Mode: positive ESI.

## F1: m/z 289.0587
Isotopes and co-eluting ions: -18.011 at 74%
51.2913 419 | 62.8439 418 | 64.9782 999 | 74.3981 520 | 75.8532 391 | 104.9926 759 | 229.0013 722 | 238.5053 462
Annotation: Best ion formula, uncertain: C11H14ClN2O5+. This scan alone may not settle the call. (p = 0.79). Elutes at 1.4 min.
Peak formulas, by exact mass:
- 229.0013: C8H6ClN2O4+
- 64.9782: CH2ClO+

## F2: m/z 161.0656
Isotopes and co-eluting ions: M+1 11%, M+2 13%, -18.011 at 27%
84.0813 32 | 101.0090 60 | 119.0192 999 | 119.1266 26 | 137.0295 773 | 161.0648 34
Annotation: Reads as magnesium adduct ion (MgC5H13O4+). (p = 0.81). Elutes at 1.3 min.

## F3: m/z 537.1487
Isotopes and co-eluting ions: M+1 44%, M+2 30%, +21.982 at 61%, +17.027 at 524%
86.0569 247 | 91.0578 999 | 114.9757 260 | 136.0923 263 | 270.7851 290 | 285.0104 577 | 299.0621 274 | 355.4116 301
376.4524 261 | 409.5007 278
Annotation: Likely siloxane background ion. This scan alone may not settle the call. (p = 0.93). Elutes at 1.4 min.

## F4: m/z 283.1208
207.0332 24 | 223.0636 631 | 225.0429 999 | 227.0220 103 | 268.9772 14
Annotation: Likely siloxane background ion. (p = 0.95). Elutes at 1.4 min.

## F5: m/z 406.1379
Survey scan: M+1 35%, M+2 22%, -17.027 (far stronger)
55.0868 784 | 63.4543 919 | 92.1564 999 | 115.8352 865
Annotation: Likely siloxane background ion. This scan alone may not settle the call. (p = 0.93). Elutes at 1.4 min.

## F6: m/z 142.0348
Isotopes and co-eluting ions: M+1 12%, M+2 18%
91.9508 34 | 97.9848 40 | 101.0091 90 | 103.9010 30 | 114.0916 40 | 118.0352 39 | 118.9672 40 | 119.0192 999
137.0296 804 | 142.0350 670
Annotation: Reads as magnesium adduct ion (MgC4H8NO3+). (p = 0.95). Elutes at 1.4 min.

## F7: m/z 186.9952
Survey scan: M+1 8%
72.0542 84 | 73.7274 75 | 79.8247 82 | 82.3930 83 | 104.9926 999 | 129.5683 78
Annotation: Best ion formula, uncertain: C10H4O2P+. May be an in-source fragment. Some main peaks are unassigned, so the spectrum may be mixed. Elutes at 1.4 min.

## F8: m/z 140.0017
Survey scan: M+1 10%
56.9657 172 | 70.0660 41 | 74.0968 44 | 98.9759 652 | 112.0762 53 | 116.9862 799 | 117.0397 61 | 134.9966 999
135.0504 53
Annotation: Likely inorganic or metal-containing ion. (p = 0.80). Elutes at 1.2 min.

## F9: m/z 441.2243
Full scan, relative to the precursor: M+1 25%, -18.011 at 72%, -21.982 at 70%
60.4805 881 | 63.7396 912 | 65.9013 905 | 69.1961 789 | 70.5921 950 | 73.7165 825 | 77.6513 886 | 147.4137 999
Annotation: Best ion formula, uncertain: C24H34NaO6+. Another ion of the same compound would help confirm this. Some main peaks are unassigned, so the spectrum may be mixed. Elutes at 1.3 min.

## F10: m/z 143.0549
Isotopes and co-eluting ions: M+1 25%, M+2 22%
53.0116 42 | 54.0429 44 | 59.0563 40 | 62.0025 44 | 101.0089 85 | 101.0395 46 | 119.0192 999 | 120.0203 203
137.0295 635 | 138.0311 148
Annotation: Reads as magnesium adduct ion (MgC5H11O3+). (p = 0.75). Elutes at 1.3 min.

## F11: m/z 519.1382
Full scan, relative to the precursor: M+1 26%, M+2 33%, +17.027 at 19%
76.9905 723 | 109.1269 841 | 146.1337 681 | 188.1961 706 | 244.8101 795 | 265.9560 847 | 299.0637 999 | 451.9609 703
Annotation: Likely siloxane background ion. This scan alone may not settle the call. (p = 0.93). Elutes at 1.3 min.

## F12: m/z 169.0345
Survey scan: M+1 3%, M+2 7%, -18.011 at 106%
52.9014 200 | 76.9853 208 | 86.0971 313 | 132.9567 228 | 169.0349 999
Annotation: Likely inorganic or metal-containing ion. (p = 0.65). Elutes at 1.4 min.

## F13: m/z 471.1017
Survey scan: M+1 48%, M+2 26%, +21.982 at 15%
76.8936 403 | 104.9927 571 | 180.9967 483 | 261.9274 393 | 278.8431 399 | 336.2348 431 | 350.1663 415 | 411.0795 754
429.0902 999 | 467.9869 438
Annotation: Likely siloxane background ion. This scan alone may not settle the call. (p = 0.93). Elutes at 1.3 min.

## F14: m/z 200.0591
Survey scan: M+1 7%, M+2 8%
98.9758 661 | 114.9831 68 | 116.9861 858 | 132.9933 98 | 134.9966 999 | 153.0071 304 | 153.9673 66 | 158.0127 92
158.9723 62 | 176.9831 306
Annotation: Reads as calcium adduct ion (CaC8H13N2Na+). (p = 0.68). Elutes at 1.3 min.

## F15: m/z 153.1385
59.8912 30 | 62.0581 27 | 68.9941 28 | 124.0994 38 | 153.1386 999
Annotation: Best ion formula, uncertain: C9H17N2+. The spectrum may be mixed. Elutes at 1.3 min.

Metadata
Organism or sample type: Homo sapiens
Acquired on: Thermo Scientific Q Exactive Orbitrap
Study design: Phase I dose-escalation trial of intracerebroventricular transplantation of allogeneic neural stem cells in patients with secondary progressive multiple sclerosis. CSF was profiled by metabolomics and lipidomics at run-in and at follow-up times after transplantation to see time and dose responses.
Sample metadata: treatment: intracerebroventricular transplantation of allogeneic neural stem cells; method: lipidomics positive mode; material: cerebrospinal fluid; time: 6 months after transplantation; clinical group: secondary progressive multiple sclerosis
Title: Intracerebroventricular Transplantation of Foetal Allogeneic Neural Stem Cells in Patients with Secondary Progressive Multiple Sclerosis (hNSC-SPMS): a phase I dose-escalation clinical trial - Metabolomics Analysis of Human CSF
